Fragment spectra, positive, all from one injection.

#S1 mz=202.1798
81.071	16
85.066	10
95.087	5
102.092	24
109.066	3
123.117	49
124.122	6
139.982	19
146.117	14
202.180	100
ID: The ion is C11H24NO2+. A better scan would help confirm this. Eluted at 90 s.
Peaks:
- 81.071 C6H9+
- 109.066 C7H9O+
- 123.117 C9H15+
- 202.180 C11H24NO2+ precursor

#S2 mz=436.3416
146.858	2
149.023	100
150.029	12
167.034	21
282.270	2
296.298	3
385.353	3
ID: Likely formula C26H42O4 ([M+NH4]+, ion C26H46NO4+). Eluted at 88 s.
Peaks:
- 149.023 C8H5O3+
- 167.034 C8H7O4+
Candidates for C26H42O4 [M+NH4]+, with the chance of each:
- 0.10 Dinonyl phthalate, CCCCCCCCCOC(=O)c1ccccc1C(=O)OCCCCCCCCC
- 0.03 dinonan-2-yl benzene-1,3-dicarboxylate, CCCCCCCC(C)OC(=O)c1cccc(C(=O)OC(C)CCCCCCC)c1
- 0.03 Di(2,6-dimethyl-4-heptyl) phthalate, CC(C)CC(CC(C)C)OC(=O)c1ccccc1C(=O)OC(CC(C)C)CC(C)C
- 0.84 none of these

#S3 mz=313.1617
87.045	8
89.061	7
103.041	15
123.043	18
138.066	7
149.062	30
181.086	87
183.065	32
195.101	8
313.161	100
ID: Tentative composition C14H26NaO6+. A better scan would help confirm this. Some main peaks are unassigned, so the spectrum may be mixed. Eluted at 99 s.

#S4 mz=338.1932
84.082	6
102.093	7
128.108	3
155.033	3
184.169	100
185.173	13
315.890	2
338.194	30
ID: [M+Na]+ of C16H29NO5; a weak lead is COC(=O)CCC(=O)OCCN1C(C)(C)CC(O)CC1(C)C or something close to it. Another ion of the same compound would help confirm this. Eluted at 89 s.
Peaks:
- 184.169 C11H22NO+
- 338.194 C16H29NNaO5+ precursor

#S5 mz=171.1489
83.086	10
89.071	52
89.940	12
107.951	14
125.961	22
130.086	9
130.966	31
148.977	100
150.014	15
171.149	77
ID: Tentative composition C9H19N2O+. Some main peaks are unassigned, so the spectrum may be mixed. Eluted at 116 s.

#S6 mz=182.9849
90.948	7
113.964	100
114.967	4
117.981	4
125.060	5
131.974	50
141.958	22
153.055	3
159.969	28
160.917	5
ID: Likely inorganic or metal-containing ion. Eluted at 98 s.

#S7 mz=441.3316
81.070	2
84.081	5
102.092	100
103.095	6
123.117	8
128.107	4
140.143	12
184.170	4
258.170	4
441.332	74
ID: Likely formula C24H44N2O5 ([M+H]+, ion C24H45N2O5+). Eluted at 100 s.
Peaks:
- 84.081 C5H10N+
- 102.092 C5H12NO+
- 123.117 C9H15+
- 140.143 C9H18N+
- 441.332 C24H45N2O5+ precursor
Candidates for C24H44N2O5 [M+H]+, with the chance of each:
- 0.16 CC1(C)CC(OC(=O)CCC(=O)OC2CC(C)(C)N(CCO)C(C)(C)C2)CC(C)(C)N1 (in silico)
- 0.84 none of these

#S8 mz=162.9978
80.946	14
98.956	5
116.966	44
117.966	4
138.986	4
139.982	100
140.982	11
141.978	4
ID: Likely inorganic or metal-containing ion. Eluted at 99 s.

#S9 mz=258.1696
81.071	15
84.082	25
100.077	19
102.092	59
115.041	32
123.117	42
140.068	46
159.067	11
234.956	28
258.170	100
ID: The ion is C13H24NO4+. Eluted at 97 s.

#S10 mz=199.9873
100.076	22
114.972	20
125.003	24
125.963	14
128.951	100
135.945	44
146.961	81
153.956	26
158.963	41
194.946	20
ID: Likely inorganic or metal-containing ion. Eluted at 110 s.

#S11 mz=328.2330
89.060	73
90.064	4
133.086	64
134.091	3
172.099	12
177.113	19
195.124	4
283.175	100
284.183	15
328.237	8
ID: [M+NH4]+ of C14H30O7; best candidate, uncertain: CCOCCOCCOCCOCCOCCOCCO. Class: Organooxygen compounds. Eluted at 94 s.
Peaks:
- 89.060 C4H9O2+
- 133.086 C6H13O3+
- 177.113 C8H17O4+
- 283.175 C12H27O7+
- 328.237 C14H34NO7+ precursor
Candidates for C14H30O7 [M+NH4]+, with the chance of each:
- 0.62 CCOCCOCCOCCOCCOCCOCCO
- 0.38 none of these

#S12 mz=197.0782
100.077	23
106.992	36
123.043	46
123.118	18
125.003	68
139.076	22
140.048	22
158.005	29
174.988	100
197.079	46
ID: Tentative composition C8H14NaO4+. Some main peaks are unassigned, so the spectrum may be mixed. Eluted at 98 s.

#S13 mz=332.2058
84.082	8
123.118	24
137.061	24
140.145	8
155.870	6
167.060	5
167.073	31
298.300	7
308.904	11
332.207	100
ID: Tentative composition C16H30NO6+. A better scan would help confirm this. Eluted at 103 s.

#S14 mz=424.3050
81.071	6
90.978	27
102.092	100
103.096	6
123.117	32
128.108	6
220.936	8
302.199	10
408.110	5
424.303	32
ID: Tentative composition C24H42NO5+. Another ion of the same compound would help confirm this. Eluted at 93 s.
Peaks:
- 81.071 C6H9+
- 102.092 C5H12NO+
- 123.117 C9H15+
- 128.108 C7H14NO+
- 424.303 C24H42NO5+ precursor

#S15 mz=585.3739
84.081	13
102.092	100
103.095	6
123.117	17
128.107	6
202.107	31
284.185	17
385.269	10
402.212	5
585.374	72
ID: Tentative composition C30H53N2O9+. Eluted at 114 s.
Peaks:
- 84.081 C5H10N+
- 102.092 C5H12NO+
- 123.117 C9H15+
- 128.107 C7H14NO+
- 202.107 C9H16NO4+
- 402.212 C19H32NO8+
- 585.374 C30H53N2O9+ precursor
Candidates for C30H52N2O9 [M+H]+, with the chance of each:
- 0.10 CC1(C)CC(OC(=O)CCC(=O)OC2CC(C)(C)N(CCOC(=O)CCC(=O)O)C(C)(C)C2)CC(C)(C)N1CCO (in silico)
- 0.90 none of these

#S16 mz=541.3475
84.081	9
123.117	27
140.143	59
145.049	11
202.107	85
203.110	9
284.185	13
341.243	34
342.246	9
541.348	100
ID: Tentative composition C28H49N2O8+. Eluted at 118 s.
Peaks:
- 84.081 C5H10N+
- 123.117 C9H15+
- 140.143 C9H18N+
- 145.049 C6H9O4+
- 202.107 C9H16NO4+
- 284.185 C15H26NO4+
- 541.348 C28H49N2O8+ precursor

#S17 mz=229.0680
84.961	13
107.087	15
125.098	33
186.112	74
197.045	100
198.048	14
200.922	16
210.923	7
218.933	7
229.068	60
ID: Tentative composition C8H14NaO6+. This spectrum alone may not be enough to confirm it. Eluted at 87 s.

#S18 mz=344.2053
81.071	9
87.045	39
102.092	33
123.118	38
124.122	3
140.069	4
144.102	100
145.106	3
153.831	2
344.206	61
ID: Tentative composition C17H30NO6+. Eluted at 99 s.
Peaks:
- 87.045 C4H7O2+
- 102.092 C5H12NO+
- 144.102 C7H14NO2+
- 344.206 C17H30NO6+ precursor
Candidates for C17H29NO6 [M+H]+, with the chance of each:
- 0.13 CC(=O)OCCN1C(C)(C)CC(OC(=O)CCC(=O)O)CC1(C)C (in silico)
- 0.87 none of these

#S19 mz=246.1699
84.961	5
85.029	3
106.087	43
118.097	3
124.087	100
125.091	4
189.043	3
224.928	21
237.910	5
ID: The ion is C12H24NO4+. A better scan would help confirm this. Eluted at 90 s.

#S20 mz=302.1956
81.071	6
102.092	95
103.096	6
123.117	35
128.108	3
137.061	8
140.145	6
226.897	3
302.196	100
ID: Tentative composition C15H28NO5+. A better scan would help confirm this. Eluted at 93 s.
Peaks:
- 102.092 C5H12NO+
- 123.117 C9H15+
- 302.196 C15H28NO5+ precursor

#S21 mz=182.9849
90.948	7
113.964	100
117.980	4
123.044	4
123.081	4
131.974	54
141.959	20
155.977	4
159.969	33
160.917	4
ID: Likely inorganic or metal-containing ion. Eluted at 118 s.

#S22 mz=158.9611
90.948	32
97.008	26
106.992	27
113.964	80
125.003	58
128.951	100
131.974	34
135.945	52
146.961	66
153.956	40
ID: Likely inorganic or metal-containing ion. Eluted at 98 s.

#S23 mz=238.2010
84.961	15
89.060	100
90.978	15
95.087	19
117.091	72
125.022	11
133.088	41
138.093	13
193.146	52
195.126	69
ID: Likely formula C11H24O4 ([M+NH4]+, ion C11H28NO4+). Eluted at 109 s.

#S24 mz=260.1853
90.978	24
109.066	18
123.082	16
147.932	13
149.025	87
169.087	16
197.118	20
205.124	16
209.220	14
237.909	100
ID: Tentative composition C13H26NO4+. Some main peaks are unassigned, so the spectrum may be mixed. Eluted at 111 s.

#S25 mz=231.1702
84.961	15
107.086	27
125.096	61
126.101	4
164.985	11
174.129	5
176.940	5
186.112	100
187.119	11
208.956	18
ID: Tentative composition C11H23N2O3+. Eluted at 82 s.
Peaks:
- 107.086 C8H11+
- 125.096 C8H13O+
- 186.112 C9H16NO3+

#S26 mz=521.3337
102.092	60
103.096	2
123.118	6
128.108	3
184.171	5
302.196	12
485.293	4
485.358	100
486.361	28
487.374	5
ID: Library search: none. No formula scored well. Precursor loses HCl to 485.358. Fragments with one fitting formula: 102.092 C5H12NO+. Eluted at 92 s.

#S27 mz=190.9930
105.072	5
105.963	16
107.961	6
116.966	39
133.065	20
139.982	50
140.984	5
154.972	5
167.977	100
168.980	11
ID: Likely inorganic or metal-containing ion. Eluted at 103 s.

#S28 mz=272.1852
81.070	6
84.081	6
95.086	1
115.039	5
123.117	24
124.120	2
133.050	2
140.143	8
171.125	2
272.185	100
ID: [M+H]+ of C14H25NO4; a weak lead is COC(=O)CCC(=O)OC1CC(C)(C)NC(C)(C)C1 or something close to it. Eluted at 114 s.
Peaks:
- 81.070 C6H9+
- 84.081 C5H10N+
- 95.086 C7H11+
- 115.039 C5H7O3+
- 123.117 C9H15+
- 133.050 C5H9O4+
- 140.143 C9H18N+
- 272.185 C14H26NO4+ precursor
Candidates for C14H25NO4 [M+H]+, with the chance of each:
- 0.28 COC(=O)CCC(=O)OC1CC(C)(C)NC(C)(C)C1
- 0.28 CC1(C)CC(OC(=O)CCCC(=O)O)CC(C)(C)N1
- 0.44 none of these

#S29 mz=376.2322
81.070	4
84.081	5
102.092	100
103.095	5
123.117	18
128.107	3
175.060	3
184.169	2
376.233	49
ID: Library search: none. Tentative formulas, best first: C18H34NO7+ (80% of fragment height). Assuming C18H34NO7+: peaks explained: 123.117 C9H15+, 81.070 C6H9+. Eluted at 97 s.

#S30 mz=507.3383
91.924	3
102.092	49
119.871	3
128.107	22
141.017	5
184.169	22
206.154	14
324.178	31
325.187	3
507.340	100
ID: Tentative composition C26H48N2NaO6+. Eluted at 93 s.
Peaks:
- 102.092 C5H12NO+
- 128.107 C7H14NO+
- 141.017 C4H6NaO4+
- 184.169 C11H22NO+
- 206.154 C13H20NO+
- 324.178 C15H27NNaO5+
- 507.340 C26H48N2NaO6+ precursor
Candidates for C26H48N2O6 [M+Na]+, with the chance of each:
- 0.46 CC1(C)CC(OC(=O)CCC(=O)OC2CC(C)(C)N(CCO)C(C)(C)C2)CC(C)(C)N1CCO
- 0.54 none of these

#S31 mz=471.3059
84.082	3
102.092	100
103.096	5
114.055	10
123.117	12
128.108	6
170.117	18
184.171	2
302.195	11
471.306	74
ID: Likely formula C24H42N2O7 ([M+H]+, ion C24H43N2O7+). Eluted at 101 s.
Peaks:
- 102.092 C5H12NO+
- 114.055 C5H8NO2+
- 123.117 C9H15+
- 170.117 C9H16NO2+
- 471.306 C24H43N2O7+ precursor

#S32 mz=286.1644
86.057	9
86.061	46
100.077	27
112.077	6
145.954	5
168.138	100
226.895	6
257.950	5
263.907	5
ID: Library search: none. Tentative formulas, best first: C14H24NO5+ (46% of fragment height). Fragments with one fitting formula: 168.138 C10H18NO+, 86.061 C4H8NO+. Eluted at 102 s.

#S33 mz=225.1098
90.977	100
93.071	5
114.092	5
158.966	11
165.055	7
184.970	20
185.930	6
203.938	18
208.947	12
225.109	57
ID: Tentative composition C10H18NaO4+. A better scan would help confirm this. Some main peaks are unassigned, so the spectrum may be mixed. Eluted at 86 s.

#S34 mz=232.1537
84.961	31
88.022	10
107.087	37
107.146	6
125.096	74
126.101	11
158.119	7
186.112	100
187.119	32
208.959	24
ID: Tentative composition C11H22NO4+. Eluted at 87 s.
Peaks:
- 125.096 C8H13O+
- 186.112 C9H16NO3+

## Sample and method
Listed for the study as a whole: Homo sapiens, environmental samples
Instrument: Orbitrap (Q-Exactive)
Preparation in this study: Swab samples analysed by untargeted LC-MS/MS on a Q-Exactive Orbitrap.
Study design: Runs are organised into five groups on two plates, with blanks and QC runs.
This injection: material: swab
MassIVE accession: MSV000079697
